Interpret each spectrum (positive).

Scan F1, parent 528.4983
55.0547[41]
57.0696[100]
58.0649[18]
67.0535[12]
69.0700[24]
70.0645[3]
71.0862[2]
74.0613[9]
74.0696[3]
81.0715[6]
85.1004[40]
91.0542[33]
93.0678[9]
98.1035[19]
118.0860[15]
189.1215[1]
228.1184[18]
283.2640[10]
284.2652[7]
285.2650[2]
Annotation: Tentative composition C32H66NO4+. This scan alone may not settle the call. Confidence 0.73. RT = 7.3 min.
Chance of each structure for C32H62O4 [M+NH4]+: 0.09 5-dodecanoyloxyoctan-4-yl dodecanoate, CCCCCCCCCCCC(=O)OC(CCC)C(CCC)OC(=O)CCCCCCCCCCC | 0.07 4-tetradecanoyloxybutyl tetradecanoate, CCCCCCCCCCCCCC(=O)OCCCCOC(=O)CCCCCCCCCCCCC | 0.04 diundecan-6-yl decanedioate, CCCCCC(CCCCC)OC(=O)CCCCCCCCC(=O)OC(CCCCC)CCCCC | 0.03 ethyl 12-dodecanoyloxyoctadecanoate, CCCCCCCCCCCC(=O)OC(CCCCCC)CCCCCCCCCCC(=O)OCC | 0.03 3-tetradecanoyloxybutan-2-yl tetradecanoate, CCCCCCCCCCCCCC(=O)OC(C)C(C)OC(=O)CCCCCCCCCCCCC | 0.74 other

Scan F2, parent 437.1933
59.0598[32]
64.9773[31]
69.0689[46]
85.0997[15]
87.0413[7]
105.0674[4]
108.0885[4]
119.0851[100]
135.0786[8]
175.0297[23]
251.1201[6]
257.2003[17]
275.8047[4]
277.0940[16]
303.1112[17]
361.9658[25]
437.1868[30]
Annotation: Tentative composition C24H30NaO6+. This scan alone may not settle the call. RT = 7.5 min

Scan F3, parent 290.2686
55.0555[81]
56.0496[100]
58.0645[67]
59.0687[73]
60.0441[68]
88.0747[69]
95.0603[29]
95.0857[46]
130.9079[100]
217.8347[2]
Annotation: Assigned ions: 95.0857 C7H11+, 88.0747 C4H10NO+, 60.0441 C2H6NO+, 58.0645 C3H8N+, 56.0496 C3H6N+. Tentative composition C16H36NO3+. Confidence 0.65. RT = 7.4 min.
Chance of each structure for C16H32O3 [M+NH4]+: 0.30 16-hydroxypalmitic acid, O=C(O)CCCCCCCCCCCCCCCO | 0.05 14-hydroxytetradecyl acetate, CC(=O)OCCCCCCCCCCCCCCO | 0.65 other

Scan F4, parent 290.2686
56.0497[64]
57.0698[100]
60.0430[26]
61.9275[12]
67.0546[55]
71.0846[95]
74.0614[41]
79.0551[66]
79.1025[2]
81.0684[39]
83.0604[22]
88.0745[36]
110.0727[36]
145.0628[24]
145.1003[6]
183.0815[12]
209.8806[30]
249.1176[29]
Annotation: Fragments: 71.0846 C5H11+, 57.0698 C4H9+. Tentative composition C16H36NO3+. Confidence 0.71. RT = 7.4 min.
Chance of each structure for C16H32O3 [M+NH4]+: 0.11 hydroxyhexadecanoate, CCCCCCCCCCCCCCC(O)C(=O)O | 0.89 other

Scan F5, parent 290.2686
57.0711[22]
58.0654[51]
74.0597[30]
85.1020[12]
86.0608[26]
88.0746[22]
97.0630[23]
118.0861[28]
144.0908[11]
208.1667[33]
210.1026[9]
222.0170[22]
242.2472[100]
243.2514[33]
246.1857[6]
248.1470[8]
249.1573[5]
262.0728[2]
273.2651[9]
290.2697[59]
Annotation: Tentative composition C16H36NO3+. Confidence 0.59. RT = 7.5 min

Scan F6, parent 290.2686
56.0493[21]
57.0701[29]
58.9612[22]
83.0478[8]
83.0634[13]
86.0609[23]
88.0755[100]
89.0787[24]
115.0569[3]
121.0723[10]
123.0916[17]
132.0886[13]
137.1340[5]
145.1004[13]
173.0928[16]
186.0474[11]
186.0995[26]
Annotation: Ion C16H36NO3+, likely [M+H]+ of C16H35NO3; structure open. Confidence 0.84. RT = 7.4 min

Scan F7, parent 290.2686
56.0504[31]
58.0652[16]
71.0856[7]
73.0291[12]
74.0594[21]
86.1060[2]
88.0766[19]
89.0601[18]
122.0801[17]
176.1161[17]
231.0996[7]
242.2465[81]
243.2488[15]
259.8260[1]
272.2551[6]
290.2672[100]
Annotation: Fragment formulas: 242.2465 C15H32NO+, 74.0594 C3H8NO+, 56.0504 C3H6N+. [M+H]+ of C16H35NO3; a weak lead is N,N-bis(2-hydroxyethyl)dodecan-1-amine oxide, CCCCCCCCCCCC[N+]([O-])(CCO)CCO or something close to it. Likely class: Organonitrogen compounds. Confidence 0.51. RT = 7.4 min.
Chance of each structure for C16H35NO3 [M+H]+: 0.30 N,N-bis(2-hydroxyethyl)dodecan-1-amine oxide, CCCCCCCCCCCC[N+]([O-])(CCO)CCO | 0.70 other

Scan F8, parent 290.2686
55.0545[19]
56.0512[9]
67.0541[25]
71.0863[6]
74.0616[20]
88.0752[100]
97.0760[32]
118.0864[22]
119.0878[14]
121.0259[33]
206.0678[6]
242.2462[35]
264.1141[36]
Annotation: Assigned ions: 118.0864 C5H12NO2+, 88.0752 C4H10NO+, 71.0863 C5H11+, 67.0541 C5H7+, 55.0545 C4H7+. Composition C16H36NO3+; not identified further. RT = 7.5 min

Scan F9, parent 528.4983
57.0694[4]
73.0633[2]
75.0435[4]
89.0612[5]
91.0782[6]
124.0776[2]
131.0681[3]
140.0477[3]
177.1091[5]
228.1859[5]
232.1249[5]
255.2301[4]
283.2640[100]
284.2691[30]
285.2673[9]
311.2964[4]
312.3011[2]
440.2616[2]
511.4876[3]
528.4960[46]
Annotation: Composition C32H66NO4+; not identified further. Likely class: Fatty Acyls. This scan alone may not settle the call. Confidence 0.91. RT = 7.3 min

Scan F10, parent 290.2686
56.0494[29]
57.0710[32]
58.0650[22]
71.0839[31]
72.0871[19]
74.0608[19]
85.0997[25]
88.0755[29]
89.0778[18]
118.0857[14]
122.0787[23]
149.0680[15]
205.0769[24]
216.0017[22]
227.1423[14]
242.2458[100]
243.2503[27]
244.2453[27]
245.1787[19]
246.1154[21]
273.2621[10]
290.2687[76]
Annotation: Composition C16H36NO3+; not identified further. This scan alone may not settle the call. RT = 7.4 min

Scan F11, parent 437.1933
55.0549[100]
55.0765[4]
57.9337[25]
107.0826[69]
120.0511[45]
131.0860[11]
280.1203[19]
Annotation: Tentative composition C24H30NaO6+. This scan alone may not settle the call. Confidence 0.81. RT = 7.5 min

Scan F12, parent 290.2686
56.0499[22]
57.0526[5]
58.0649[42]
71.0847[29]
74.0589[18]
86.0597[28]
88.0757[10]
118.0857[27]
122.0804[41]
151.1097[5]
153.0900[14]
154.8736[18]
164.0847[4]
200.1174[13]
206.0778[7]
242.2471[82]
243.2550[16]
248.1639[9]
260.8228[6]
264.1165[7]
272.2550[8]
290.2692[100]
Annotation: [M+H]+ of C16H35NO3; a weak lead is N,N-bis(2-hydroxyethyl)dodecan-1-amine oxide, CCCCCCCCCCCC[N+]([O-])(CCO)CCO or something close to it. Likely class: Organonitrogen compounds. Confidence 0.51. RT = 7.4 min.
Chance of each structure for C16H35NO3 [M+H]+: 0.29 N,N-bis(2-hydroxyethyl)dodecan-1-amine oxide, CCCCCCCCCCCC[N+]([O-])(CCO)CCO | 0.71 other

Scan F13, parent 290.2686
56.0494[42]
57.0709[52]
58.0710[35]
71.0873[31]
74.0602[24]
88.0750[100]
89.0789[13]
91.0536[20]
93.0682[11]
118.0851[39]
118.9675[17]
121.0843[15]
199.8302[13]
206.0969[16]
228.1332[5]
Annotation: Tentative composition C16H36NO3+. This scan alone may not settle the call. RT = 7.4 min

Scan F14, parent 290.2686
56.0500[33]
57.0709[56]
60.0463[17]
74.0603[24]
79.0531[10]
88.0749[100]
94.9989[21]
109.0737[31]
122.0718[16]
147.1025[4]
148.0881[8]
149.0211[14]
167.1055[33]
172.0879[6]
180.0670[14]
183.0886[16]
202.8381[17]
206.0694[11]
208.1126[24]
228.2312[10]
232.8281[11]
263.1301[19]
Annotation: Fragment formulas: 228.2312 C14H30NO+, 88.0749 C4H10NO+, 74.0603 C3H8NO+, 56.0500 C3H6N+. Ion C16H36NO3+, likely [M+H]+ of C16H35NO3; structure open. RT = 7.5 min

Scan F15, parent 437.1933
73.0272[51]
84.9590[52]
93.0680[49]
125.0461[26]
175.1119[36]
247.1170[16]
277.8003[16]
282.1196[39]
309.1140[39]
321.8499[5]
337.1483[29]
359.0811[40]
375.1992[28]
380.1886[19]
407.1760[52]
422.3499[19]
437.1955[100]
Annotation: Tentative composition C24H30NaO6+. This scan alone may not settle the call. RT = 7.4 min

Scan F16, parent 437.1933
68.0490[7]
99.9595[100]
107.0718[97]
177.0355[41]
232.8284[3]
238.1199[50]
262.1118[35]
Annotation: Tentative composition C24H30NaO6+. This scan alone may not settle the call. Much of the strong signal is not assigned to this ion. RT = 7.4 min

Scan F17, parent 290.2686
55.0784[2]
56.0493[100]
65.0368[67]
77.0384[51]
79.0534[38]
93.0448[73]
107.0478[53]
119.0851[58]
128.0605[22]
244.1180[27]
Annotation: Ion C16H36NO3+, likely [M+H]+ of C16H35NO3; structure open. Likely class: Organonitrogen compounds. This scan alone may not settle the call. Confidence 0.84. RT = 7.4 min.
Chance of each structure for C16H35NO3 [M+H]+: 0.44 N,N-bis(2-hydroxyethyl)dodecan-1-amine oxide, CCCCCCCCCCCC[N+]([O-])(CCO)CCO | 0.56 other

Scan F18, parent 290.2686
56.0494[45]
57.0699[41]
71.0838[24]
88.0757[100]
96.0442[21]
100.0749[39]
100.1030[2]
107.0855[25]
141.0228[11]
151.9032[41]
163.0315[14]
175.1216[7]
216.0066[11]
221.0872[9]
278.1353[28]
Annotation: Tentative composition C16H36NO3+. Confidence 0.77. RT = 7.4 min.
Chance of each structure: 0.08 hexadecaneperoxoic acid, CCCCCCCCCCCCCCCC(=O)OO as [M+NH4]+ | 0.07 hydroxyhexadecanoate, CCCCCCCCCCCCCCC(O)C(=O)O as [M+NH4]+ | 0.04 6-hydroxyhexadecanoic acid, CCCCCCCCCCC(O)CCCCC(=O)O as [M+NH4]+ | 0.03 1-(2-ethylhexylamino)-3-(2-propan-2-yloxyethoxy)propan-2-ol, CCCCC(CC)CNCC(O)COCCOC(C)C as [M+H]+ | 0.78 other

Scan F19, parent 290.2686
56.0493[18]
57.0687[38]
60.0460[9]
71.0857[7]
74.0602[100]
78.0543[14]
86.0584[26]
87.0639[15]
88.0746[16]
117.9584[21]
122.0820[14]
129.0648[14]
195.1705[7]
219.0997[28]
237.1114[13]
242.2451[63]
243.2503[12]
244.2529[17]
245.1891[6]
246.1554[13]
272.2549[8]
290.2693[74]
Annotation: Fragment formulas: 122.0820 C4H12NO3+, 78.0543 C2H8NO2+, 74.0602 C3H8NO+, 71.0857 C5H11+, 56.0493 C3H6N+. Tentative composition C16H36NO3+. RT = 7.4 min

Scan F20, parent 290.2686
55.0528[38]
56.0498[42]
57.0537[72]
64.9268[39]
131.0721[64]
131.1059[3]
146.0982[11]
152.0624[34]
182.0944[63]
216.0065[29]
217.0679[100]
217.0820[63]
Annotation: Composition C16H36NO3+; not identified further. This scan alone may not settle the call. Much of the strong signal is not assigned to this ion. RT = 7.4 min

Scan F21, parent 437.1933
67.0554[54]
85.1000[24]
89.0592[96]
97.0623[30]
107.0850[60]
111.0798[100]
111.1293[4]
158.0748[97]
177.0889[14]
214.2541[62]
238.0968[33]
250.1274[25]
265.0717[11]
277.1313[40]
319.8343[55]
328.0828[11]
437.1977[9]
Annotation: Tentative composition C24H30NaO6+. This scan alone may not settle the call. RT = 7.5 min

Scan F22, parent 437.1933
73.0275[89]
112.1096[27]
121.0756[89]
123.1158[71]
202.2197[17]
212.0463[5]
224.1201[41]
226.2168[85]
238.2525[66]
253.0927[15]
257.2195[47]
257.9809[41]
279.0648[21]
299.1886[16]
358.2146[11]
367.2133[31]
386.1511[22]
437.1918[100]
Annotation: Tentative composition C24H30NaO6+. This scan alone may not settle the call. Much of the strong signal is not assigned to this ion. RT = 7.4 min

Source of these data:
Organism or sample type: Tunicata
Mass spectrometer: 6545 Q-TOF LC/MS
Study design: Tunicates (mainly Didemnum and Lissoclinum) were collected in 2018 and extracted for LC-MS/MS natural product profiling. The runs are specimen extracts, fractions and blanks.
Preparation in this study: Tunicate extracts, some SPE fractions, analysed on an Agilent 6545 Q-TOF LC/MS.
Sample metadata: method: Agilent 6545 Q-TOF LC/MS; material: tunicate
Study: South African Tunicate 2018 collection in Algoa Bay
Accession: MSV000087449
